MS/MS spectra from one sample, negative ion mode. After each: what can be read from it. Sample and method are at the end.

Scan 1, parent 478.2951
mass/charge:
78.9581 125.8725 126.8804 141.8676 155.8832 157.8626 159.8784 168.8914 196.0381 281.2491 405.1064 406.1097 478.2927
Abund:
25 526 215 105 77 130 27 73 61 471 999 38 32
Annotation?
Composition C23H45NO7P-; not identified further. Some main peaks are unassigned, so the spectrum may be mixed. The spectrum may be mixed. Eluted at 3.8 min.

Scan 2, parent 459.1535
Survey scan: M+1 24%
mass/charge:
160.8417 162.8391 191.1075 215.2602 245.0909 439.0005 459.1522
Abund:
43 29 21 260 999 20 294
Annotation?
Tentative formulas, best first: C21H23N4O8- (50% of fragment height). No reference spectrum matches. Eluted at 3.0 min.

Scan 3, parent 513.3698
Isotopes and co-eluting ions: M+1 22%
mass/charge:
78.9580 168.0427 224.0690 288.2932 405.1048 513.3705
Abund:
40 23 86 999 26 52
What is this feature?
Tentative formulas, best first: C23H53N4O6S- (68% of fragment height). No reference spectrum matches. Eluted at 3.7 min.

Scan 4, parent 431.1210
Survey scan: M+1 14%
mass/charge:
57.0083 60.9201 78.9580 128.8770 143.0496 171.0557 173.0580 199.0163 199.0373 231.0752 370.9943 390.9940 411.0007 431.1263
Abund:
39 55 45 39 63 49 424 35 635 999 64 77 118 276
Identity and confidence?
Tentative formulas, best first: C19H19N4O8- (54% of fragment height). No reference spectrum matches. Eluted at 3.9 min.

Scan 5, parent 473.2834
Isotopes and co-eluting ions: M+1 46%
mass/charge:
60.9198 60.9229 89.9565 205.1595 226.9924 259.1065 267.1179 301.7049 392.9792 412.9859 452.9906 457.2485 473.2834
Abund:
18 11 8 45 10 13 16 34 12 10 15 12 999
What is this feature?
Best ion formula, uncertain: C28H42O4P-. A better scan would help confirm this. Eluted at 3.5 min.

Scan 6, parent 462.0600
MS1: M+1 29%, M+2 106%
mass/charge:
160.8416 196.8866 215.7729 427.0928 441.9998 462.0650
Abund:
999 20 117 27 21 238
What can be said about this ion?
Reads as inorganic or metal-containing ion. Eluted at 3.6 min.

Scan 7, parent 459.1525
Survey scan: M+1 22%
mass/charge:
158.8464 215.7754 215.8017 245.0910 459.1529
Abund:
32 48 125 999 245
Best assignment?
Tentative formulas, best first: C21H23N4O8- (52% of fragment height). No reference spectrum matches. Eluted at 3.8 min.

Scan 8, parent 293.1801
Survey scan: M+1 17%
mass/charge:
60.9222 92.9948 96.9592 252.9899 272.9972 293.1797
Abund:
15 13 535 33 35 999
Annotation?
Likely formula C14H30O4S ([M-H]-, ion C14H29O4S-). Eluted at 3.8 min.

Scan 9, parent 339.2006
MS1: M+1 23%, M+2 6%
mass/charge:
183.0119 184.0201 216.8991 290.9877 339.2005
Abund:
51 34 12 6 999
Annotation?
Likely formula C19H32O3S ([M-H]-, ion C19H31O3S-). A better scan would help confirm this. Eluted at 3.0 min.
Assigned peaks: 339.2005 = precursor | 184.0201 = C8H8O3S-• | 183.0119 = C8H7O3S-
Candidates for C19H32O3S [M-H]-, with the chance of each: 4-tridecylbenzenesulfonic acid, CCCCCCCCCCCCCc1ccc(S(=O)(=O)O)cc1, p=0.33 | other, p=0.67

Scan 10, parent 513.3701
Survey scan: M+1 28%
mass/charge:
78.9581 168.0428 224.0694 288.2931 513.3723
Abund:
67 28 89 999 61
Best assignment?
Tentative formulas, best first: C23H53N4O6S- (87% of fragment height); C24H54N2O7P- (87% of fragment height). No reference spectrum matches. Eluted at 3.3 min.

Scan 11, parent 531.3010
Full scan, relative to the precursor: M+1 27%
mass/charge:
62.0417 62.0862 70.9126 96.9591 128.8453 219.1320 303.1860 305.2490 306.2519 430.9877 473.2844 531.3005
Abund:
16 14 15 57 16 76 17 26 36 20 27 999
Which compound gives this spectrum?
Best ion formula, uncertain: C27H47O8S-. A better scan would help confirm this. Eluted at 3.0 min.

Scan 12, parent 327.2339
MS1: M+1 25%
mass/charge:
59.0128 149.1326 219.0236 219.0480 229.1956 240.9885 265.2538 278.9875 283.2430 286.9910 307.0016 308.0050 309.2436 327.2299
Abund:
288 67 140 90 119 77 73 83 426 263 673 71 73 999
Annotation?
Composition C22H31O2-; not identified further. Eluted at 4.1 min.

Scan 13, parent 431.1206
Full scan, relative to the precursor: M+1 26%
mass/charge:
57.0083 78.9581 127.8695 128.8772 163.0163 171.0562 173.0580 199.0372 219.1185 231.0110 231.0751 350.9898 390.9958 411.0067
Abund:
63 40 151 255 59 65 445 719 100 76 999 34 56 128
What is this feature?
Tentative formulas, best first: C19H19N4O8- (50% of fragment height). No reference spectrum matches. Eluted at 3.8 min.

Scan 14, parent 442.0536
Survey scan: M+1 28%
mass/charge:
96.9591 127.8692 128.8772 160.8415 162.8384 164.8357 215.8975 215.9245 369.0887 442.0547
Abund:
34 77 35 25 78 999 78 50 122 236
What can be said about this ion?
Reads as inorganic or metal-containing ion. Eluted at 3.8 min.

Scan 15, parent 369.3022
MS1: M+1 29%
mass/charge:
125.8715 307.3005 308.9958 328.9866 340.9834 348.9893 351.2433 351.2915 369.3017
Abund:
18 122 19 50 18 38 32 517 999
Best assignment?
Tentatively Docosanedioate, O=C(O)CCCCCCCCCCCCCCCCCCCCC(=O)O or a related isomer (C22H42O4, [M-H]-). Likely class: Fatty Acyls. Eluted at 3.2 min.
Assigned peaks: 369.3017 = precursor | 351.2915 = C22H39O3- loss of H2O | 307.3005 = C21H39O- loss of CH2O3
Candidates for C22H42O4 [M-H]-, with the chance of each: Docosanedioate, O=C(O)CCCCCCCCCCCCCCCCCCCCC(=O)O, p=0.66 | 9,12-dimethylicosanedioic acid, CC(CCCCCCCC(=O)O)CCC(C)CCCCCCCC(=O)O, p=0.04 | other, p=0.30

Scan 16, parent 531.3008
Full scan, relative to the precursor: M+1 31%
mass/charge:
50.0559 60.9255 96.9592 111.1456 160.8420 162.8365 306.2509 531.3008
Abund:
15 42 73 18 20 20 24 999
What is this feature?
Best ion formula, uncertain: C27H47O8S-. Eluted at 2.6 min.

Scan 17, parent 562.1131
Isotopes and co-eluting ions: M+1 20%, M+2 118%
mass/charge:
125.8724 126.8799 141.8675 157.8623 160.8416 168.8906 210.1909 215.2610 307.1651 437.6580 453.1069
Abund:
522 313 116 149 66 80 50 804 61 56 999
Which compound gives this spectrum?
Reads as inorganic or metal-containing ion. Eluted at 3.2 min.

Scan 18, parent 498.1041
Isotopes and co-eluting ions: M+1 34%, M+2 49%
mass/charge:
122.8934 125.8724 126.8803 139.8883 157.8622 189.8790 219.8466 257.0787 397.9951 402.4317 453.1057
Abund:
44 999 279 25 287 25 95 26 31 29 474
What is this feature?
Reads as inorganic or metal-containing ion. Eluted at 4.1 min.

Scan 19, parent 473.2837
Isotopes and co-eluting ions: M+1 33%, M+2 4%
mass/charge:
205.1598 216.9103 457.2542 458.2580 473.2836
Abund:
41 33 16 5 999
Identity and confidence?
Best ion formula, uncertain: C28H42O4P-. A better scan would help confirm this. Eluted at 2.8 min.
Assigned peaks: 473.2836 = precursor | 457.2542 = C27H38O4P- loss of CH4 | 205.1598 = C14H21O-
Candidates for C28H43O4P [M-H]-, with the chance of each: CC(C)(C)CC(C)(C)c1ccc(OP(=O)(O)Oc2ccc(C(C)(C)CC(C)(C)C)cc2)cc1, p=0.28 | bis(2,4-ditert-butylphenyl) hydrogen phosphate, CC(C)(C)c1ccc(OP(=O)(O)Oc2ccc(C(C)(C)C)cc2C(C)(C)C)c(C(C)(C)C)c1, p=0.12 | bis(4-octylphenyl) hydrogen phosphate, CCCCCCCCc1ccc(OP(=O)(O)Oc2ccc(CCCCCCCC)cc2)cc1, p=0.06 | bis(2,6-dibutylphenyl) hydrogen phosphate, CCCCc1cccc(CCCC)c1OP(=O)(O)Oc1c(CCCC)cccc1CCCC, p=0.05 | other, p=0.49

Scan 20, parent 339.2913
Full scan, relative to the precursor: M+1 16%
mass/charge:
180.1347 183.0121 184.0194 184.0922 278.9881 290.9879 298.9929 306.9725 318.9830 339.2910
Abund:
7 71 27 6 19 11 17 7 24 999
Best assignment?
Best ion formula, uncertain: C21H39O3-. A better scan would help confirm this. Eluted at 3.1 min.

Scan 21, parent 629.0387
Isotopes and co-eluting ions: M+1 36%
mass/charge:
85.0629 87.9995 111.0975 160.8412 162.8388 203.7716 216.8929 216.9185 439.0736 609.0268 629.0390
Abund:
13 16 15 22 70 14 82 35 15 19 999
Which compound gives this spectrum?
Reads as inorganic or metal-containing ion. Eluted at 2.9 min.

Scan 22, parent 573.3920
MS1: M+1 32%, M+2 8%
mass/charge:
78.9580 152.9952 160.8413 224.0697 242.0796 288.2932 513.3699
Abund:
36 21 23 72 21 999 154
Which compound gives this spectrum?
Tentative formulas, best first: C33H53N2O6- (77% of fragment height). Top candidate: [M-H]- of C33H54N2O6. Assuming C33H53N2O6-: fragment formulas: 513.3699 C31H49N2O4-, 288.2932 C17H38NO2-. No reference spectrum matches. Eluted at 3.2 min.

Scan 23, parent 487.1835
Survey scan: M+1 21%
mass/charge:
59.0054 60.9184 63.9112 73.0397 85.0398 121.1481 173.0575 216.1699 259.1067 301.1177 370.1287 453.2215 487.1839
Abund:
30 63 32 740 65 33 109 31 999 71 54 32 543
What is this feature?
By mass alone: 173.0575 C6H9N2O4-. Tentative formulas, best first: C22H25F2N8OS- (81% of fragment height). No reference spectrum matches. Eluted at 3.0 min.

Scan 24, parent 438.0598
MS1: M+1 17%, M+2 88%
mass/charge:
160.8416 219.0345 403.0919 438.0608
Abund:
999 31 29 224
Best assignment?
Reads as inorganic or metal-containing ion. A better scan would help confirm this. Eluted at 3.8 min.

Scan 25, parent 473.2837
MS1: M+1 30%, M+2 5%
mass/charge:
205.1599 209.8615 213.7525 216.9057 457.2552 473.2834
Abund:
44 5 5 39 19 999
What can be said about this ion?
Best ion formula, uncertain: C28H42O4P-. A better scan would help confirm this. Eluted at 3.0 min.

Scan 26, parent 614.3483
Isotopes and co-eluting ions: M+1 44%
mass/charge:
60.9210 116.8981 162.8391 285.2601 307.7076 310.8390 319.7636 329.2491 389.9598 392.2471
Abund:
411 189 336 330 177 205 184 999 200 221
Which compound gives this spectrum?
A weak lead: LPC 22:5, C30H52NO7P, [M+HCOO]-. Some main peaks are unassigned, so the spectrum may be mixed. Eluted at 2.8 min.

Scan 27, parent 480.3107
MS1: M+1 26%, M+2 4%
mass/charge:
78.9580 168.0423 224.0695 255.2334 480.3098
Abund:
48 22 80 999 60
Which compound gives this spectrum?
Likely formula C23H48NO7P ([M-H]-, ion C23H47NO7P-). Likely class: Glycerophospholipids. Eluted at 3.3 min.
Assigned peaks: 480.3098 = precursor | 255.2334 = C16H31O2- | 224.0695 = C7H15NO5P-
Candidates for C23H48NO7P [M-H]-, with the chance of each: CCCCCCCCCCCCCCCC(=O)OCC(O)COP(=O)(O)OCCN(C)C, p=0.30 | other, p=0.70

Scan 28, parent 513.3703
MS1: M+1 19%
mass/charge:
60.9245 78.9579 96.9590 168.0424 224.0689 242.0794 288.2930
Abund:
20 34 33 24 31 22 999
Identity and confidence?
Tentative formulas, best first: C23H53N4O6S- (59% of fragment height). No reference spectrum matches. Eluted at 3.2 min.

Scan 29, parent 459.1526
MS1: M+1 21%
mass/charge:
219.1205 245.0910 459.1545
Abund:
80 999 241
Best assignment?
No formula scored well. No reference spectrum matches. Eluted at 4.0 min.

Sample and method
Species: Danio rerio
Instrument: Thermo Q Exactive HF-X Orbitrap
Sample: time: 4 weeks; method: reversed phase C18, positive/negative switching, lipidomics; genotype: wild type; material: muscle; chromatography: Reversed phase; ACQUITY UPLC BEH C18 (100 x 2.1mm,1.7um)
Dataset: Lipidomics of Tango2 Deficient and Wildtype Zebrafish Muscle Tissue
Repository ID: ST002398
